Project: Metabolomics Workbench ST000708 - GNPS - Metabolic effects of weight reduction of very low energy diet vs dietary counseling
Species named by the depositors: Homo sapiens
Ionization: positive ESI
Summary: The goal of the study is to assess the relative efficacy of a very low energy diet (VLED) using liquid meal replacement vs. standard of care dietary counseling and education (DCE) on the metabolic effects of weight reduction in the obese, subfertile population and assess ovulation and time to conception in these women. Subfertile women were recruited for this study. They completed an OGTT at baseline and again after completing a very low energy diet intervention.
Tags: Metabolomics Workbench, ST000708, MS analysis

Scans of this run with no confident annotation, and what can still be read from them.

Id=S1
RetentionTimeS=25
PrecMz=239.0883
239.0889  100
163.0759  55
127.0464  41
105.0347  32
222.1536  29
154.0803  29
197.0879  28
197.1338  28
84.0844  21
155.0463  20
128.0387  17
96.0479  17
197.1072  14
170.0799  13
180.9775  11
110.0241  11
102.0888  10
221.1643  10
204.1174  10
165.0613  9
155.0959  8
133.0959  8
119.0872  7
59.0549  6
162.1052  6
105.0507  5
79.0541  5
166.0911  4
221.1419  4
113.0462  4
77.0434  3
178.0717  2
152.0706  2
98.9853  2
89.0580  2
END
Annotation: Low-mass fragments fit 133.0959 C5H13N2O2+, 79.0541 C6H7+. Formula: undetermined. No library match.

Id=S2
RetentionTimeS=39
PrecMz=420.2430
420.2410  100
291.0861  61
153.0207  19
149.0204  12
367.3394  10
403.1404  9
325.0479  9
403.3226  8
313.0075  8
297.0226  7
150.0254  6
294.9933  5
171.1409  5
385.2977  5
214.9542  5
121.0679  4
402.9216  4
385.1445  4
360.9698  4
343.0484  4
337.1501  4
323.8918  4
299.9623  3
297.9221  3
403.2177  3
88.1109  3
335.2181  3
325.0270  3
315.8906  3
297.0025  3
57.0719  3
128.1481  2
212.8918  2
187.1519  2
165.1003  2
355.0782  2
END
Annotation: Tentative composition C20H38NO6S+.

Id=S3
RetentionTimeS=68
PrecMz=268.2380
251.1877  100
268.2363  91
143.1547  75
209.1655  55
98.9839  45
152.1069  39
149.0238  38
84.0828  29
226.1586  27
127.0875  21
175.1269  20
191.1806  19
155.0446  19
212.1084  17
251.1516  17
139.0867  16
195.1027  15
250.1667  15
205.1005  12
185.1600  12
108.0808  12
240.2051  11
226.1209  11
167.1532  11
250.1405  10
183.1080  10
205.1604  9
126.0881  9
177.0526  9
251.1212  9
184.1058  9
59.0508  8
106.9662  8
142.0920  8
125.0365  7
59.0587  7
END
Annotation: Precursor loses C2H4 to 240.2051. Low-mass fragments fit 143.1547 C8H19N2+, 127.0875 C6H11N2O+, 108.0808 C7H10N+. Formula: undetermined. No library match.
